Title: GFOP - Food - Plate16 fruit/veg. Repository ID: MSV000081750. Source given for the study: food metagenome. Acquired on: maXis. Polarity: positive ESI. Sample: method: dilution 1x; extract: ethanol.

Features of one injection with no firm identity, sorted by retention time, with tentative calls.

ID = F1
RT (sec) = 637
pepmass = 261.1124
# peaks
x 131.049 h 999 assignment C9H7O+
x 189.054 h 876 assignment C11H9O3+ (loss of C4H8O)
x 103.053 h 138
x 159.043 h 122 assignment C10H7O2+
x 190.058 h 98
x 132.051 h 76
x 161.061 h 62
x 187.038 h 34
x 175.042 h 31
x 173.059 h 25
Annotation: Tentatively Isomeranzin, COc1ccc2ccc(=O)oc2c1CC(=O)C(C)C or a related isomer (C15H16O4, [M+H]+). Class: Coumarins and derivatives. Estimated probability 0.56.
Chance of each structure: Meranzin, COc1ccc2ccc(=O)oc2c1CC(O)C(C)(C)O as [M+H-H2O]+: 0.13 | Isomeranzin, COc1ccc2ccc(=O)oc2c1CC(=O)C(C)C as [M+H]+: 0.09 | Meranzin, COc1ccc2ccc(=O)oc2c1CC1OC1(C)C as [M+H]+: 0.08 | other: 0.70

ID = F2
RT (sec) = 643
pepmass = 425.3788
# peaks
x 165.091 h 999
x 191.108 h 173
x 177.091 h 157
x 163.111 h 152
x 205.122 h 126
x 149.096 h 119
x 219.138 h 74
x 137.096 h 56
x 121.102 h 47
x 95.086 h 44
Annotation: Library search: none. No confident formula. Fragments with one fitting formula: 149.096 C10H13O+, 137.096 C9H13O+.

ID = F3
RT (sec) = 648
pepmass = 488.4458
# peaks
x 121.065 h 999 assignment C8H9O+
x 488.447 h 288 assignment precursor
x 138.090 h 262 assignment C8H12NO+
x 122.067 h 73
x 145.100 h 43 assignment C11H13+
x 103.054 h 37
x 368.388 h 37
Annotation: Tentatively N-Tetracosanoyltyramine, CCCCCCCCCCCCCCCCCCCCCCCC(=O)NCCc1ccc(O)cc1 or a related isomer (C32H57NO2, [M+H]+). Class: Phenols. Estimated probability 0.68.
Chance of each structure for C32H57NO2 [M+H]+: N-Tetracosanoyltyramine, CCCCCCCCCCCCCCCCCCCCCCCC(=O)NCCc1ccc(O)cc1: 0.68 | other: 0.32

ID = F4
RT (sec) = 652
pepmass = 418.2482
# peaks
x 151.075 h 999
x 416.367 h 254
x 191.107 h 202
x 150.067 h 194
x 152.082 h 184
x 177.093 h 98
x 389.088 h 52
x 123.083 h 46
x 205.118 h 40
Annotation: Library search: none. Candidate ion formulas, none certain: C26H32N3O2+ 0.14. Fragments with one fitting formula: 151.075 C9H11O2+.

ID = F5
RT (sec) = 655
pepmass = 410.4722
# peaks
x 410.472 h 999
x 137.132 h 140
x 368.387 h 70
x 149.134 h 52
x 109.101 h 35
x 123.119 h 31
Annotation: Ion formula C28H60N+; adduct and structure open.

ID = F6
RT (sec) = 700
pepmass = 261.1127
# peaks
x 131.049 h 999 assignment C9H7O+
x 189.055 h 916 assignment C11H9O3+ (loss of C4H8O)
x 159.044 h 122 assignment C10H7O2+
x 132.051 h 115
x 103.053 h 111
x 190.057 h 100
x 187.039 h 53 assignment C11H7O3+ (loss of C4H10O)
x 161.057 h 37
x 145.061 h 37
x 228.895 h 34
Annotation: Tentatively Isomeranzin, COc1ccc2ccc(=O)oc2c1CC(=O)C(C)C or a related isomer (C15H16O4, [M+H]+). Class: Coumarins and derivatives. Estimated probability 0.56.
Chance of each structure: Meranzin, COc1ccc2ccc(=O)oc2c1CC(O)C(C)(C)O as [M+H-H2O]+: 0.13 | Isomeranzin, COc1ccc2ccc(=O)oc2c1CC(=O)C(C)C as [M+H]+: 0.09 | Meranzin, COc1ccc2ccc(=O)oc2c1CC1OC1(C)C as [M+H]+: 0.08 | other: 0.70

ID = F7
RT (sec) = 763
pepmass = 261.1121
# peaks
x 131.048 h 999 assignment C9H7O+
x 189.054 h 934 assignment C11H9O3+ (loss of C4H8O)
x 190.057 h 126
x 132.050 h 92
x 103.054 h 81 assignment C8H7+
x 159.045 h 80
x 201.056 h 66
x 228.892 h 64
x 243.096 h 54
x 173.062 h 50
Annotation: Tentatively Isomeranzin, COc1ccc2ccc(=O)oc2c1CC(=O)C(C)C or a related isomer (C15H16O4, [M+H]+). Class: Coumarins and derivatives. Estimated probability 0.56.
Chance of each structure: Meranzin, COc1ccc2ccc(=O)oc2c1CC(O)C(C)(C)O as [M+H-H2O]+: 0.13 | Isomeranzin, COc1ccc2ccc(=O)oc2c1CC(=O)C(C)C as [M+H]+: 0.09 | Meranzin, COc1ccc2ccc(=O)oc2c1CC1OC1(C)C as [M+H]+: 0.08 | other: 0.70

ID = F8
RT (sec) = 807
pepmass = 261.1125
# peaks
x 131.049 h 999 assignment C9H7O+
x 189.055 h 778 assignment C11H9O3+ (loss of C4H8O)
x 190.059 h 120
x 159.044 h 110 assignment C10H7O2+
x 103.054 h 100 assignment C8H7+
x 132.053 h 95
x 161.061 h 56
x 133.063 h 25
x 243.101 h 23
x 173.060 h 21
Annotation: Tentatively Isomeranzin, COc1ccc2ccc(=O)oc2c1CC(=O)C(C)C or a related isomer (C15H16O4, [M+H]+). Class: Coumarins and derivatives. Estimated probability 0.56.
Chance of each structure: Meranzin, COc1ccc2ccc(=O)oc2c1CC(O)C(C)(C)O as [M+H-H2O]+: 0.13 | Isomeranzin, COc1ccc2ccc(=O)oc2c1CC(=O)C(C)C as [M+H]+: 0.09 | Meranzin, COc1ccc2ccc(=O)oc2c1CC1OC1(C)C as [M+H]+: 0.08 | other: 0.70

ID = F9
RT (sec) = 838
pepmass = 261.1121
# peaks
x 189.055 h 999 assignment C11H9O3+ (loss of C4H8O)
x 131.049 h 936 assignment C9H7O+
x 190.057 h 131
x 159.045 h 110
x 103.053 h 104 assignment C8H7+
x 132.052 h 93
x 161.060 h 34
x 175.038 h 30
x 173.060 h 30
x 203.070 h 24
Annotation: Tentatively Isomeranzin, COc1ccc2ccc(=O)oc2c1CC(=O)C(C)C or a related isomer (C15H16O4, [M+H]+). Class: Coumarins and derivatives. Estimated probability 0.56.
Chance of each structure: Meranzin, COc1ccc2ccc(=O)oc2c1CC(O)C(C)(C)O as [M+H-H2O]+: 0.13 | Isomeranzin, COc1ccc2ccc(=O)oc2c1CC(=O)C(C)C as [M+H]+: 0.09 | Meranzin, COc1ccc2ccc(=O)oc2c1CC1OC1(C)C as [M+H]+: 0.08 | other: 0.70
